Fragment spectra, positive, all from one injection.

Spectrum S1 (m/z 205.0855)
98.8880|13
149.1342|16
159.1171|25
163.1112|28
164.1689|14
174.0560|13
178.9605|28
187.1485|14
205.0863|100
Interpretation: Ion formula probably C12H13O3+. This scan alone may not settle the call. Elutes at 424 s.

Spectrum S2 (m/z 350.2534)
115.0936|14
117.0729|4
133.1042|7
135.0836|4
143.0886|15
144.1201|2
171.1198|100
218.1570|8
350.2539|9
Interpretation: Ranked ion formulas (unconfirmed): C21H36NOS+, score 0.49. Elutes at 425 s.

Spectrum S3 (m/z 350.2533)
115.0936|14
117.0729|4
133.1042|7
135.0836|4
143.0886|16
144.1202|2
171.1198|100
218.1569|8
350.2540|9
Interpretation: Ranked ion formulas (unconfirmed): C21H36NOS+, score 0.50. Elutes at 435 s.

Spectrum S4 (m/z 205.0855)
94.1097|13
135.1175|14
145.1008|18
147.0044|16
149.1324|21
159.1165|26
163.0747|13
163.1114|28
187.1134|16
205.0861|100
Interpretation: Precursor loses C2H2O to 163.0747. Ion formula C12H13O3+; adduct and structure open. This scan alone may not settle the call. Elutes at 443 s.

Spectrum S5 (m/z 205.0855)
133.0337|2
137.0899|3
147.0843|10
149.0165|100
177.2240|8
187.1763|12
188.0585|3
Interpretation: Ion formula probably C12H13O3+. This scan alone may not settle the call. Some main peaks are unassigned, so the spectrum may be mixed. Elutes at 444 s.

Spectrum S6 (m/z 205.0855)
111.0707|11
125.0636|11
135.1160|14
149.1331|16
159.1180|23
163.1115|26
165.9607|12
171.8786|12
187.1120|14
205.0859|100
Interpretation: Ion formula probably C12H13O3+. This scan alone may not settle the call. Elutes at 453 s.

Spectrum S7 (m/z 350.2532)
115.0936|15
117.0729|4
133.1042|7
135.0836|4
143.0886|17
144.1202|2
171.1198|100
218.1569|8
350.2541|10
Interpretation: Ranked ion formulas (unconfirmed): C21H36NOS+, score 0.50. Elutes at 454 s.

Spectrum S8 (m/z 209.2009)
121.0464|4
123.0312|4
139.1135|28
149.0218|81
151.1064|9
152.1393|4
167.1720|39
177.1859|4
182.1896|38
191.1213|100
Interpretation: Precursor loses HCN to 182.1896. Elutes at 457 s.

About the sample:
MS platform: LTQ Velos ETD
Run details: method: lipidomics LC-MS/MS positive mode; run type: blank
Study: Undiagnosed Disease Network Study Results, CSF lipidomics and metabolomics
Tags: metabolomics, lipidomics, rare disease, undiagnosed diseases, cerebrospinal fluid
